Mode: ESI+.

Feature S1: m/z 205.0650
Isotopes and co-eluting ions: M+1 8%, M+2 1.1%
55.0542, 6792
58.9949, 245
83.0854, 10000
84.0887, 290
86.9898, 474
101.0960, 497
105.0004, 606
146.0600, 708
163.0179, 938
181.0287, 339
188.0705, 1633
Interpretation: By mass alone: 83.0854 C6H11+, 55.0542 C4H7+. Observed at 2.2 min. Energy setting: 30.

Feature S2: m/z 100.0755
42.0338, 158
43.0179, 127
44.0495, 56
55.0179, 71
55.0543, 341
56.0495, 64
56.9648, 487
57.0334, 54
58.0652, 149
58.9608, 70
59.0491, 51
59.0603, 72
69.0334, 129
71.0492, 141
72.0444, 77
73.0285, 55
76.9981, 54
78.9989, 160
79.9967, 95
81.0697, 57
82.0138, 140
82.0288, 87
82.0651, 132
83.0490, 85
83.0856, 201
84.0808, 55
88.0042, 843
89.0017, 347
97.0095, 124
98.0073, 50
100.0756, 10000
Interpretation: Likely formula C5H9NO ([M+H]+, ion C5H10NO+). The spectrum may be mixed. Observed at 2.3 min. Energy setting: 30.

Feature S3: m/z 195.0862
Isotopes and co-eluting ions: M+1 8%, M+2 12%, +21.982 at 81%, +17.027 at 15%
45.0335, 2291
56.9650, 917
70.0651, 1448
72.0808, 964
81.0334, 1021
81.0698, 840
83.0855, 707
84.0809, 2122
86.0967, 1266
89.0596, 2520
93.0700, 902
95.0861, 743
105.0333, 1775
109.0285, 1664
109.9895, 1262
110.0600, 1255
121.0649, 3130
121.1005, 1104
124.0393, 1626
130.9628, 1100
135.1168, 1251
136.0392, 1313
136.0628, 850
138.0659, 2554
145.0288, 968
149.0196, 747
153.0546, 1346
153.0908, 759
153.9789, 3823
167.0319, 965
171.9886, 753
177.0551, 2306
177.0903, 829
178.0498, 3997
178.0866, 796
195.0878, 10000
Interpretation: By mass alone: 138.0659 C6H8N3O+, 124.0393 C6H6NO2+, 110.0600 C6H8NO+, 89.0596 C4H9O2+, 84.0809 C5H10N+, 72.0808 C4H10N+, 70.0651 C4H8N+, 45.0335 C2H5O+. Commonly read as 89.0596 (polyethylene glycol unit), 84.0809 (lysine or pipecolate immonium), 70.0651 (proline immonium), though other structures fit. Observed at 2.3 min. Energy setting: 30.

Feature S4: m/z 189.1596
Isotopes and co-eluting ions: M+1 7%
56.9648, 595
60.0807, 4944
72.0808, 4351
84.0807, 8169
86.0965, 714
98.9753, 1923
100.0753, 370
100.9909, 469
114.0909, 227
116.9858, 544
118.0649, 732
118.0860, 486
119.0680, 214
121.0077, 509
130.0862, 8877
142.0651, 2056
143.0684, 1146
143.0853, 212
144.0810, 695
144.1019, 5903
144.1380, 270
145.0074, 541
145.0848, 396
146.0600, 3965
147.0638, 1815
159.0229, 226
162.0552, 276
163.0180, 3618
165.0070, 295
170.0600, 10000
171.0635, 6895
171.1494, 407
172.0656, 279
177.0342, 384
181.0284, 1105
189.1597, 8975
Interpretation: The ion is C9H21N2O2+. Observed at 2.3 min. Energy setting: 30.

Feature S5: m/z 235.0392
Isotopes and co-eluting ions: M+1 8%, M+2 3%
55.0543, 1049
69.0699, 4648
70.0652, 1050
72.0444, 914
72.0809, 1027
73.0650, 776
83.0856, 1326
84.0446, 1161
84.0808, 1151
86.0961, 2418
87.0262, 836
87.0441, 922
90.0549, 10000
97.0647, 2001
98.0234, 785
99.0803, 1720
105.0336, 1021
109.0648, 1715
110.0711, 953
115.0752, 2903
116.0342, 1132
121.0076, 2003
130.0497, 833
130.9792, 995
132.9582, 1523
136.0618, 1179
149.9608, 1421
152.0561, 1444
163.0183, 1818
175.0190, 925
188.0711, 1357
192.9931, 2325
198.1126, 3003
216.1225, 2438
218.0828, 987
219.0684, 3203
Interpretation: Precursor loses C3H6 to 192.9931. By mass alone: 136.0618 C5H6N5+, 130.0497 C5H8NO3+, 116.0342 C4H6NO3+, 115.0752 C6H11O2+, 99.0803 C6H11O+, 98.0234 C4H4NO2+, 97.0647 C6H9O+, 90.0549 C3H8NO2+, 87.0441 C4H7O2+, 84.0808 C5H10N+, 84.0446 C4H6NO+, 83.0856 C6H11+, 73.0650 C4H9O+, 72.0809 C4H10N+, 72.0444 C3H6NO+, 70.0652 C4H8N+, 69.0699 C5H9+, 55.0543 C4H7+. Observed at 2.3 min. Energy setting: 30.

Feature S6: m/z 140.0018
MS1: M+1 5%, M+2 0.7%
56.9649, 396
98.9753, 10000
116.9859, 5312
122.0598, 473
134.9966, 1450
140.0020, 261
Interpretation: Reads as inorganic or metal-containing ion. Estimated probability 0.80. Observed at 2.3 min. Energy setting: 30.

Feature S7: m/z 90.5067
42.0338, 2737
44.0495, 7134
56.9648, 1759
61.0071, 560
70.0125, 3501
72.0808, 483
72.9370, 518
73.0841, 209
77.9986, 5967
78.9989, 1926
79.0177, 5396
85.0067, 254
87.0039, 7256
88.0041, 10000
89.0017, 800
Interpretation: No confident match or formula. The spectrum may be mixed. Observed at 2.3 min. Energy setting: 30.

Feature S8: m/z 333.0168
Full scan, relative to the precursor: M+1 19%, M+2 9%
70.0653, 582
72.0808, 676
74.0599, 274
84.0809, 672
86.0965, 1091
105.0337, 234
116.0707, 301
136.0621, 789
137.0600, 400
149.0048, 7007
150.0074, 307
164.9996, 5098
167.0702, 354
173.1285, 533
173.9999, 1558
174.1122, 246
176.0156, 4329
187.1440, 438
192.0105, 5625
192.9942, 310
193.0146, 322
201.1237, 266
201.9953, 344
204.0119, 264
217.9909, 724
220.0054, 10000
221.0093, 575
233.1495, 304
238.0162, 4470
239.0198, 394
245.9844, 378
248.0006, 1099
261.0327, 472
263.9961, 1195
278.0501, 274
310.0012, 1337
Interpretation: By mass alone: 86.0965 C5H12N+, 84.0809 C5H10N+, 72.0808 C4H10N+, 70.0653 C4H8N+. Observed at 2.3 min. Energy setting: 30.

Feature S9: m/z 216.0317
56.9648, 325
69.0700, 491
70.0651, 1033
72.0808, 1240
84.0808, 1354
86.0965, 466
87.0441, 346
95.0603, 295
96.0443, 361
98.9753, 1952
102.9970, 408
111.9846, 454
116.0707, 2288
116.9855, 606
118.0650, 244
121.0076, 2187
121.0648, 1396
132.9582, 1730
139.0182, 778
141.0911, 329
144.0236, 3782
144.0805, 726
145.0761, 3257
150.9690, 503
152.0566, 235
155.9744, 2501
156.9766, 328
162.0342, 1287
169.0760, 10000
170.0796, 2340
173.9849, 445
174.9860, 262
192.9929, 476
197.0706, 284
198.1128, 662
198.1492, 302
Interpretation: By mass alone: 121.0648 C8H9O+, 70.0651 C4H8N+. The spectrum may be mixed. Observed at 2.3 min. Energy setting: 30.

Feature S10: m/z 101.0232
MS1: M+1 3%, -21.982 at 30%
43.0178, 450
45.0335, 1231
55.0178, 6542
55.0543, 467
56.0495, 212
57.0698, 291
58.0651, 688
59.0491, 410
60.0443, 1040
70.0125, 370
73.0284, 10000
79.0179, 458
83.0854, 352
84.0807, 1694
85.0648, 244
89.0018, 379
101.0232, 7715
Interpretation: Precursor loses CO to 73.0284, CH2O2 to 55.0178. By mass alone: 73.0284 C3H5O2+, 55.0178 C3H3O+, 45.0335 C2H5O+. Observed at 2.3 min. Energy setting: 30.

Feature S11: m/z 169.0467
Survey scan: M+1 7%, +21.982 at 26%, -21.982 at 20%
43.0179, 431 = C2H3O+
45.0335, 820 = C2H5O+
56.9648, 585
69.0699, 427 = C5H9+ (C3O4 lost)
70.0652, 260
81.0334, 285 = C5H5O+ (C3H4O3 lost)
93.0335, 391 = C6H5O+ (C2H4O3 lost)
95.0492, 287 = C6H7O+ (C2H2O3 lost)
95.0855, 262
100.9913, 322
109.0283, 1404 = C6H5O2+ (C2H4O2 lost)
109.0649, 418
110.0604, 353
111.0443, 329 = C6H7O2+ (C2H2O2 lost)
115.0543, 699
120.0808, 314
123.0804, 467
124.0755, 221
125.0248, 230
125.0600, 360 = C7H9O2+ (CO2 lost)
126.0310, 700 = C6H6O3+•
126.0914, 221
128.9637, 247
138.0324, 378
141.0546, 4213 = C7H9O3+ (CO lost)
142.0653, 1768
144.9584, 261
145.9666, 440
146.9741, 412
147.0380, 413
151.0386, 283 = C8H7O3+ (H2O lost)
151.0753, 239
152.0705, 652
154.0260, 488 = C7H6O4+•
163.9775, 448
169.0489, 10000 = precursor
Interpretation: Likely formula C8H8O4 ([M+H]+, ion C8H9O4+). Estimated probability 0.78. Observed at 2.3 min. Energy setting: 30.

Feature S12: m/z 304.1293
55.0542, 409 = C4H7+
72.0807, 10000 = C4H10N+
85.0284, 357
97.0284, 212
110.0712, 2106 = C5H8N3+
127.0865, 534 = C6H11N2O+
130.0651, 392
132.0807, 610 = C9H10N+
142.0862, 548 = C7H12NO2+
144.0807, 731 = C10H10N+
146.0603, 428 = C9H8NO+
156.0768, 1738 = C6H10N3O2+
159.0917, 2252 = C10H11N2+
170.0598, 343
184.0966, 598 = C9H14NO3+
188.0705, 9077 = C11H10NO2+
189.0738, 485
205.0971, 7822 = C11H13N2O2+ (C4H5NO2 lost)
206.1004, 391
258.0408, 237
258.1237, 850 = C14H16N3O2+ (CH2O2 lost)
258.1598, 203
287.1393, 1288
304.1278, 1055 = precursor
Interpretation: Likely formula C15H17N3O4 ([M+H]+, ion C15H18N3O4+). Likely class: Carboxylic acids and derivatives. Estimated probability 0.77. The spectrum may be mixed. Observed at 2.3 min. Energy setting: 30.

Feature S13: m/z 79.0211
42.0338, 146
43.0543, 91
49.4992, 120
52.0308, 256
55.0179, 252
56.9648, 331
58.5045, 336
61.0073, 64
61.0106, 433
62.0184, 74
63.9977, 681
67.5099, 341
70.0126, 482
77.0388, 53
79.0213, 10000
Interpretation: Likely Dimethyl sulfoxide, C[S+](C)[O-] (C2H6OS, [M+H]+). The spectrum may be mixed. Observed at 2.3 min. Energy setting: 30.

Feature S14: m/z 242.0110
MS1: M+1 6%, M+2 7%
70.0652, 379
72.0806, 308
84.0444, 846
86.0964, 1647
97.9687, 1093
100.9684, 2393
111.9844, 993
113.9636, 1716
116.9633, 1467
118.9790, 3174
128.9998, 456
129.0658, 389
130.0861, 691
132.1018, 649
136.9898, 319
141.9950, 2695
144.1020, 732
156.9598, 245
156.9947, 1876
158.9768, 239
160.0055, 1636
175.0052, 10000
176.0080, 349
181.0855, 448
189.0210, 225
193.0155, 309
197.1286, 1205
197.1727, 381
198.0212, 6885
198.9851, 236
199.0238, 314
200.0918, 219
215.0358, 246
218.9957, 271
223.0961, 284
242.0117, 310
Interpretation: Reads as iron adduct ion (FeC8H12NO4+). Estimated probability 0.85. Observed at 2.3 min. Energy setting: 30.

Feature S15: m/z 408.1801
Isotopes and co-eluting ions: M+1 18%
69.0698, 1351 = C5H9+
70.0651, 970 = C4H8N+
84.0443, 757 = C4H6NO+
84.0807, 595 = C5H10N+
86.0965, 625 = C5H12N+
119.0523, 621 = C5H11OS+
126.0550, 2515 = C6H8NO2+
130.0500, 667 = C5H8NO3+
136.0759, 611 = C8H10NO+
144.0656, 3896 = C6H10NO3+
145.0682, 3486 = C7H13OS+
154.0863, 786 = C8H12NO2+
158.0270, 6411 = C6H8NO2S+
162.0947, 522 = C7H16NOS+
176.0376, 8047 = C6H10NO3S+
213.1234, 598 = C10H17N2O3+
234.0707, 829
235.0753, 671 = C8H15N2O4S+
244.0550, 668
244.0991, 771
262.0677, 696 = C8H12N3O7+
262.1106, 10000 = C11H20NO4S+
263.1140, 617
271.1086, 506
273.1230, 487 = C15H17N2O3+
279.1373, 5142 = C11H23N2O4S+
280.0766, 672
301.1183, 3721
319.1321, 1942 = C13H23N2O5S+ (C3H7NO2 lost)
328.1054, 945
330.1210, 677
360.1313, 2593
361.1393, 1118
377.1347, 635
392.1571, 1537
408.1802, 911 = precursor
Interpretation: Tentative composition C16H30N3O7S+. Estimated probability 0.65. Observed at 2.3 min. Energy setting: 30.

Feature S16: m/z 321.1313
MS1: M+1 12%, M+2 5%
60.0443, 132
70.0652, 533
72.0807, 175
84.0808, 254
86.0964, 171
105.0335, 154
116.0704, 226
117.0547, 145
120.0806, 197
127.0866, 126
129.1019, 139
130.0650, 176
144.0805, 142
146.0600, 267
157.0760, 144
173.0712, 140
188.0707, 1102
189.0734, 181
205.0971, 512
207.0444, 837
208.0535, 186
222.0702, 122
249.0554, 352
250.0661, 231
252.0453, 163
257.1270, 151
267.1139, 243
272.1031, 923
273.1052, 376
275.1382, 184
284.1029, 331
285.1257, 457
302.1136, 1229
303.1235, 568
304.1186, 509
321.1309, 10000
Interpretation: By mass alone: 157.0760 C10H9N2+, 144.0805 C10H10N+, 130.0650 C9H8N+, 129.1019 C6H13N2O+, 127.0866 C6H11N2O+, 120.0806 C8H10N+, 117.0547 C5H9O3+, 116.0704 C5H10NO2+, 86.0964 C5H12N+, 84.0808 C5H10N+, 72.0807 C4H10N+, 70.0652 C4H8N+, 60.0443 C2H6NO+. Commonly read as 120.0806 (phenylalanine immonium), 84.0808 (lysine or pipecolate immonium), 70.0652 (proline immonium), though other structures fit. Observed at 2.3 min. Energy setting: 30.

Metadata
Source: Medicago sativa (alfalfa silage)
Instrument: Thermo Orbitrap Exploris 120
Sample metadata: method: positive mode; treatment: no inoculation (water spray control); material: alfalfa silage; factor: No inoculation; chromatography: Reversed phase; Phenomenex Kinetex HILIC (50 x 2.1 mm, 2.6 μm)
Data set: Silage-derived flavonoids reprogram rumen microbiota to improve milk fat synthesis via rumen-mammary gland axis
